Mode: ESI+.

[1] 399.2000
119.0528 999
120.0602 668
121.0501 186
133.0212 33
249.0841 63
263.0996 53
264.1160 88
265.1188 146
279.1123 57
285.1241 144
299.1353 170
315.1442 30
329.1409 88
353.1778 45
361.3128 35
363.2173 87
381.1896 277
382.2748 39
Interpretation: Mass differences fit H2O to 381.1896. Fragments with one fitting formula: 121.0501 C5H5N4+. Elutes at 10.7 min.

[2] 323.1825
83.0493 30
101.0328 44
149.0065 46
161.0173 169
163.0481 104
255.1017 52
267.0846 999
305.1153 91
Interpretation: Ion formula probably C18H27O5+. This scan alone may not settle the call. Some main peaks are unassigned, so the spectrum may be mixed. Elutes at 10.8 min.

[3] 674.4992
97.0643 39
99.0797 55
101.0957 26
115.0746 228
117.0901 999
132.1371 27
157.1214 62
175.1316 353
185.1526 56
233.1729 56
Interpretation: Likely PPG (11), CC(O)COC(C)COC(C)COC(C)COC(C)COC(C)COC(C)COC(C)COC(C)COC(C)COC(C)CO (C33H68O12, [M+NH4]+). Class: Organooxygen compounds. Estimated probability 0.70. Elutes at 10.9 min.
Ranked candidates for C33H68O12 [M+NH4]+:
0.70 PPG (11), CC(O)COC(C)COC(C)COC(C)COC(C)COC(C)COC(C)COC(C)COC(C)COC(C)COC(C)CO
0.30 something else
Peak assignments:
233.1729 C12H25O4+
185.1526 C11H21O2+
175.1316 C9H19O3+
157.1214 C9H17O2+
117.0901 C6H13O2+
115.0746 C6H11O2+
99.0797 C6H11O+

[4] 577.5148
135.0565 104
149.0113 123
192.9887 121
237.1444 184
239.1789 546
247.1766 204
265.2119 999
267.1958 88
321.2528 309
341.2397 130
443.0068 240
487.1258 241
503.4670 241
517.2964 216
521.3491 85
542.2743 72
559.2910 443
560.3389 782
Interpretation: The ion is C37H69O4+. This scan alone may not settle the call. Elutes at 10.9 min.

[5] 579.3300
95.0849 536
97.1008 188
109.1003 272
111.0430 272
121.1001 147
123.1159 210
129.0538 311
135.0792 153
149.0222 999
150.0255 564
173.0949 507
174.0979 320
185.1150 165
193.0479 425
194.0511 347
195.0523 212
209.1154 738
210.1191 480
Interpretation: Fragments with one fitting formula: 129.0538 C6H9O3+, 123.1159 C9H15+, 121.1001 C9H13+, 109.1003 C8H13+, 97.1008 C7H13+, 95.0849 C7H11+. Elutes at 11.0 min.

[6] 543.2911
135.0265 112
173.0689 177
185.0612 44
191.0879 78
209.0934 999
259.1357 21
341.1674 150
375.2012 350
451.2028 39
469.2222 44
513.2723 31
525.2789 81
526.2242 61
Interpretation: Ion formula probably C31H43O8+. This scan alone may not settle the call. Some main peaks are unassigned, so the spectrum may be mixed. Elutes at 11.1 min.

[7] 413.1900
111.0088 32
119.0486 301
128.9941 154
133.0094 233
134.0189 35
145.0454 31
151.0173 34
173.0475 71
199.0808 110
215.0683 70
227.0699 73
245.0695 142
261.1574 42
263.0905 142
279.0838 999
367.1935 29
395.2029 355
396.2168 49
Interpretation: Ion formula probably C22H30NaO6+. This scan alone may not settle the call. Estimated probability 0.77. Elutes at 11.2 min.
Peak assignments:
279.0838 C14H15O6+
263.0905 C14H15O5+
215.0683 C13H11O3+
133.0094 C2H6NaO5+
119.0486 C8H7O+

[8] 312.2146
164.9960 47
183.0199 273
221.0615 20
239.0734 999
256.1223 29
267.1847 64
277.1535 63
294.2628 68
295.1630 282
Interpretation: Ion formula probably C17H30NO4+. Some main peaks are unassigned, so the spectrum may be mixed. Elutes at 11.3 min.

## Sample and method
Sample origin: Homo sapiens
Instrument: LTQ Orbitrap Velos
Preparation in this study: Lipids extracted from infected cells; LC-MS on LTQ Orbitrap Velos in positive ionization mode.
Time: 12 h post-infection
Material: cells
Dose: MOI 5
Strain: 2B4
Treatment: icSARS-CoV delta ORF6 mutant infection
Method: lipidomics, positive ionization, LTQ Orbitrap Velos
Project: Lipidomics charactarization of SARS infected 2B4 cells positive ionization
